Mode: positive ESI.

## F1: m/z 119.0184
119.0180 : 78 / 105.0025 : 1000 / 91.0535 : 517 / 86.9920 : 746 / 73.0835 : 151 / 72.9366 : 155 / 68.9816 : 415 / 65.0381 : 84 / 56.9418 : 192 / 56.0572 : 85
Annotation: Probably not a sample metabolite as such: magnesium adduct ion, MgC2H7O4+. RT 173 s.

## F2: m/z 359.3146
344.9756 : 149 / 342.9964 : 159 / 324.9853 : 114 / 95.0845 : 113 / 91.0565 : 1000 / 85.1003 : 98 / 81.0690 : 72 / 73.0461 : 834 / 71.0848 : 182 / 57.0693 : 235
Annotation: The ion is C21H43O4+. Some main peaks are unassigned, so the spectrum may be mixed. RT 173 s.

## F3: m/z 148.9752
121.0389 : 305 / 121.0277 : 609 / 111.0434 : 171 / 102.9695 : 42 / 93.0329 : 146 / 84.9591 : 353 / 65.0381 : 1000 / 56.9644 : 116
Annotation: Mass differences fit CH2O2 + H2O to 84.9591. RT 174 s.

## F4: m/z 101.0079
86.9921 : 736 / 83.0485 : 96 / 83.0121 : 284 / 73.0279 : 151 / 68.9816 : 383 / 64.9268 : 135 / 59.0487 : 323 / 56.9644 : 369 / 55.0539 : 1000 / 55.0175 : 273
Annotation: Mass differences fit CH4O to 68.9816. RT 174 s.

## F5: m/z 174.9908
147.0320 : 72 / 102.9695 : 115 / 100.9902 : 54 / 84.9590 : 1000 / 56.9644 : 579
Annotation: Probably not a sample metabolite as such: calcium adduct ion, CaC4H7O5+. RT 174 s.

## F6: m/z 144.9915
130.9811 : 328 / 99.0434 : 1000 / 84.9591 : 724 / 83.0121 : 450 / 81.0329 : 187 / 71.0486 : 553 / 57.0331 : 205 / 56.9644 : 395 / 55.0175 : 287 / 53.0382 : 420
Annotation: By mass alone: 83.0121 C4H3O2+. RT 174 s.

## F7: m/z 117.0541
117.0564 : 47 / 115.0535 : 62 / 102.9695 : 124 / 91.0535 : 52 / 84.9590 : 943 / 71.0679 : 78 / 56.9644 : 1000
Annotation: Best ion formula, uncertain: C5H9O3+. The call may need more than this one scan. Some main peaks are unassigned, so the spectrum may be mixed. RT 175 s.

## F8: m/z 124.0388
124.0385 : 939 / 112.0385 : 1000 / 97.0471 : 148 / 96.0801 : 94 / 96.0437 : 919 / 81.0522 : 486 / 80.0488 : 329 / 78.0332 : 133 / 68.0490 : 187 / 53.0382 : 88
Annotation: Ion C6H6NO2+, likely [M+H]+ of C6H5NO2; structure open. RT 175 s.
Annotated peaks: m/z 53.0382 C4H5+; m/z 68.0490 C4H6N+; m/z 78.0332 C5H4N+; m/z 80.0488 C5H6N+; m/z 96.0437 C5H6NO+; m/z 124.0385 precursor

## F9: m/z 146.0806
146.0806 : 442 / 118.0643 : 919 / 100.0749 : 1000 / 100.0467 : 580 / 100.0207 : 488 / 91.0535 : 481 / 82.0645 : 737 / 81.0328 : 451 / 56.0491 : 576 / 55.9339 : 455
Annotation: Best ion formula, uncertain: C6H12NO3+. RT 175 s.
Annotated peaks: m/z 56.0491 C3H6N+; m/z 81.0328 C5H5O+; m/z 82.0645 C5H8N+; m/z 100.0749 C5H10NO+; m/z 146.0806 precursor

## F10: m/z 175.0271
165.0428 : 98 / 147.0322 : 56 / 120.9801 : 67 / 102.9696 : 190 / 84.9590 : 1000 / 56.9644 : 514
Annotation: Probably not a sample metabolite as such: calcium adduct ion, CaC5H11O4+. RT 176 s.

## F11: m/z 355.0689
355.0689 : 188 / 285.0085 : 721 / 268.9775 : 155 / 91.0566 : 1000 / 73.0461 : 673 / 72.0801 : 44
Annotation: Reads as siloxane background ion. RT 176 s.

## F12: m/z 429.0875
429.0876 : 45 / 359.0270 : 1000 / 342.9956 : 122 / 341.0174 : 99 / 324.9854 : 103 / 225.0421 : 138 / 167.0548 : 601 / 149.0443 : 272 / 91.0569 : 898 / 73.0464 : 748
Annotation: Reads as siloxane background ion. RT 176 s.

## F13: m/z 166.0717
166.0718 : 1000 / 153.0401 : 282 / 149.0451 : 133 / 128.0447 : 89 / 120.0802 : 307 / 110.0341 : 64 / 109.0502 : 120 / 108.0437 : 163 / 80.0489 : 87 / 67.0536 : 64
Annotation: Ion C6H8N5O+, likely [M+H]+ of C6H7N5O; structure open. RT 176 s.

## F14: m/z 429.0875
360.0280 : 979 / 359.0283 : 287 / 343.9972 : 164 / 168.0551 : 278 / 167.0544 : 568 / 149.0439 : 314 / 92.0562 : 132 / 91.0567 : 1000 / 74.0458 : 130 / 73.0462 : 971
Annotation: Reads as siloxane background ion. This scan alone may not settle the call. RT 176 s.

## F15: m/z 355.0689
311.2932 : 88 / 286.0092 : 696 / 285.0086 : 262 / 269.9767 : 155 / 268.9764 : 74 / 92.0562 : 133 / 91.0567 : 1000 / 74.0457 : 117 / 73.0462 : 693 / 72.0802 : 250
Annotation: By mass alone: 72.0802 C4H10N+. RT 177 s.

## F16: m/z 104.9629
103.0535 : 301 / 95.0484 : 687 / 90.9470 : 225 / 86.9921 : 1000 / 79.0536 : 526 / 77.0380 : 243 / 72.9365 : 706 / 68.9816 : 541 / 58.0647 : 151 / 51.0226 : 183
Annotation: Mass differences fit CH4O to 72.9365. RT 177 s.

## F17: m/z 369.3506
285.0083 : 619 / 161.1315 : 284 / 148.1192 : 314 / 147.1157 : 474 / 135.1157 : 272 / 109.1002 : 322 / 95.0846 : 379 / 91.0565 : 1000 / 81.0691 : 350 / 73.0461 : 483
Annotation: The ion is C27H45+. Class: Steroids and steroid derivatives. This scan alone may not settle the call. RT 177 s.
Ranked candidates: Cholestan-3-One, CC(C)CCCC(C)C1CCC2C3CCC4CC(=O)CCC4(C)C3CCC12C as [M+H-H2O]+: 16%; 5-beta-cholestan-3-beta,6-beta-diol, CC(C)CCCC(C)C1CCC2C3CC(O)C4CC(O)CCC4(C)C3CCC12C as [M+H-2H2O]+: 6%; 5beta-cholestane-3alpha,7alpha-diol, CC(C)CCCC(C)C1CCC2C3C(O)CC4CC(O)CCC4(C)C3CCC12C as [M+H-2H2O]+: 6%; 5alpha-Hydroxycholesterol, CC(C)CCCC(C)C1CCC2C3CCC4(O)CC(O)CCC4(C)C3CCC12C as [M+H-2H2O]+: 5%; CC(C)CCCC(C)C1CCC2C3CCC4CC(O)CC(O)C4(C)C3CCC12C as [M+H-2H2O]+: 5%; something else: 62%
Annotated peaks: m/z 81.0691 C6H9+; m/z 95.0846 C7H11+; m/z 109.1002 C8H13+; m/z 135.1157 C10H15+; m/z 147.1157 C11H15+; m/z 161.1315 C12H17+

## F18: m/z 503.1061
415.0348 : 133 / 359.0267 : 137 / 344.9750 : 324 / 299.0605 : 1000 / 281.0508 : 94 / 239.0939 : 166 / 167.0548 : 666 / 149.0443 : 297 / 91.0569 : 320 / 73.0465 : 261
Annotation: Reads as siloxane background ion. RT 177 s.

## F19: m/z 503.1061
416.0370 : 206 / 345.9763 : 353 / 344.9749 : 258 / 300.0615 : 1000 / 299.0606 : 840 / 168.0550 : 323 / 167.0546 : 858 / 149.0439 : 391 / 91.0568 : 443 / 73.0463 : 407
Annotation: Reads as siloxane background ion. RT 177 s.

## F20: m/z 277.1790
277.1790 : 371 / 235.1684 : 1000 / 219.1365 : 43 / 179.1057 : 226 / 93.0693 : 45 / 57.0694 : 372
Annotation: [M+H]+ of C17H24O3; a weak lead is (2,6-ditert-butyl-4-formylphenyl) acetate, CC(=O)Oc1c(C(C)(C)C)cc(C=O)cc1C(C)(C)C or something close to it. RT 177 s.
Ranked candidates for C17H24O3 [M+H]+: (2,6-ditert-butyl-4-formylphenyl) acetate, CC(=O)Oc1c(C(C)(C)C)cc(C=O)cc1C(C)(C)C: 29%; (2,4-ditert-butyl-6-formylphenyl) acetate, CC(=O)Oc1c(C=O)cc(C(C)(C)C)cc1C(C)(C)C: 5%; (3,6-ditert-butyl-2-formylphenyl) acetate, CC(=O)Oc1c(C(C)(C)C)ccc(C(C)(C)C)c1C=O: 3%; CC(=O)OC=C1C=C(C(C)(C)C)C(=O)C(C(C)(C)C)=C1: 3%; something else: 60%
Annotated peaks: m/z 57.0694 C4H9+; m/z 93.0693 C7H9+; m/z 179.1057 C11H15O2+; m/z 219.1365 C14H19O2+; m/z 235.1684 C15H23O2+; m/z 277.1790 precursor

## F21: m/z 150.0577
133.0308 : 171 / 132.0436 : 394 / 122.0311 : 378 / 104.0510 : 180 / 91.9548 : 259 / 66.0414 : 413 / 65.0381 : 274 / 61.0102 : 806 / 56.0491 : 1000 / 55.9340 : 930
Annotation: [M+H]+ of C5H11NO2S, probably Methionine, CSCCC(N)C(=O)O. RT 178 s.

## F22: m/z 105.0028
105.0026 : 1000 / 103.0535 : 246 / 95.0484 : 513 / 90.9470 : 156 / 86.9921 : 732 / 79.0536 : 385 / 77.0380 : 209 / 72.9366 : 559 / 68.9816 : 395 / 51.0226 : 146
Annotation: Mass differences fit H2O to 86.9921, 2 H2O to 68.9816. RT 178 s.

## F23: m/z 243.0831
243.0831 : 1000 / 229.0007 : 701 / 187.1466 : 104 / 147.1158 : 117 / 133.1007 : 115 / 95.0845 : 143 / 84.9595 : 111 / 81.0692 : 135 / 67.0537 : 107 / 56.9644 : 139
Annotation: By mass alone: 81.0692 C6H9+, 67.0537 C5H7+. RT 178 s.

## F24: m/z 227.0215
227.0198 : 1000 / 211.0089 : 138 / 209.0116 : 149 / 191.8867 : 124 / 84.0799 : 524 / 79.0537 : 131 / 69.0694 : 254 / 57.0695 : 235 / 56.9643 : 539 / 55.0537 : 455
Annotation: By mass alone: 79.0537 C6H7+, 69.0694 C5H9+, 57.0695 C4H9+, 55.0537 C4H7+. RT 178 s.

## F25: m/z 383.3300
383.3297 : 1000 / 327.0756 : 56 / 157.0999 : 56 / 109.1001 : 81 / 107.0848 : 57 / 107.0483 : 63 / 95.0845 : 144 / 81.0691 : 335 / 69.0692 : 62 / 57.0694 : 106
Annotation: [M+H]+ of C27H42O; a weak lead is 3,5-cholestadien-7-one, CC(C)CCCC(C)C1CCC2C3C(=O)C=C4C=CCCC4(C)C3CCC12C or something close to it. Class: Steroids and steroid derivatives. RT 178 s.
Ranked candidates for C27H42O [M+H]+: 3,5-cholestadien-7-one, CC(C)CCCC(C)C1CCC2C3C(=O)C=C4C=CCCC4(C)C3CCC12C: 41%; CC(C)CCCC(C)C1CCC2C3=CC=C4CC(=O)CCC4(C)C3CCC21C: 20%; CC(C)CCCC(C)C1CCC2C3=CC(=O)C4CC=CCC4(C)C3CCC21C: 6%; something else: 33%
Annotated peaks: m/z 57.0694 C4H9+; m/z 69.0692 C5H9+; m/z 81.0691 C6H9+; m/z 95.0845 C7H11+; m/z 107.0483 C7H7O+; m/z 107.0848 C8H11+; m/z 109.1001 C8H13+; m/z 157.0999 C12H13+; m/z 383.3297 precursor

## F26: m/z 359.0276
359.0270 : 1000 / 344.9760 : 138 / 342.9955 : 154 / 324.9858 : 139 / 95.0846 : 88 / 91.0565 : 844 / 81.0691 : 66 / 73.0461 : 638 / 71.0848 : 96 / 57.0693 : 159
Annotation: By mass alone: 95.0846 C7H11+, 81.0691 C6H9+, 71.0848 C5H11+, 57.0693 C4H9+. RT 178 s.

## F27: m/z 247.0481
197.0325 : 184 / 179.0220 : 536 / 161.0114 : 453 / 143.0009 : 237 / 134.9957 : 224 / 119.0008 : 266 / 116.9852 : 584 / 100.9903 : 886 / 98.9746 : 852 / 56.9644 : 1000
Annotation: Probably not a sample metabolite as such: calcium adduct ion, CaC8H15O6+. RT 178 s.

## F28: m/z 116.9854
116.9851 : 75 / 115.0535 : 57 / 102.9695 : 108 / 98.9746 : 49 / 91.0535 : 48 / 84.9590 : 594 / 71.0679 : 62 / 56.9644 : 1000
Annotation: Reads as inorganic or metal-containing ion. RT 179 s.

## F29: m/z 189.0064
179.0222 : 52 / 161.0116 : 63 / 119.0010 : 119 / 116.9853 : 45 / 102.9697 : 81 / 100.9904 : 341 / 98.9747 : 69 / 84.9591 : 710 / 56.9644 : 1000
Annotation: Probably not a sample metabolite as such: calcium adduct ion, CaC5H9O5+. RT 179 s.

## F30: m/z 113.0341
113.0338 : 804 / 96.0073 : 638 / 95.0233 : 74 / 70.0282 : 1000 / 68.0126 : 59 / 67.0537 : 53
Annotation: Tentatively Uracil, O=c1cc[nH]c(=O)[nH]1 (C4H4N2O2, [M+H]+). Class: Diazines. RT 179 s.
Ranked candidates for C4H4N2O2 [M+H]+: Uracil, O=c1cc[nH]c(=O)[nH]1: 61%; something else: 39%
Annotated peaks: m/z 68.0126 C3H2NO+; m/z 70.0282 C3H4NO+; m/z 95.0233 C4H3N2O+; m/z 96.0073 C4H2NO2+; m/z 113.0338 precursor

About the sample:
Organism or sample type: Homo sapiens
MS platform: Orbitrap Fusion Lumos
This injection: extract: cold ethanol protein precipitation; material: plasma (NIST SRM 1950); method: C18 HSS T3, positive mode
Title: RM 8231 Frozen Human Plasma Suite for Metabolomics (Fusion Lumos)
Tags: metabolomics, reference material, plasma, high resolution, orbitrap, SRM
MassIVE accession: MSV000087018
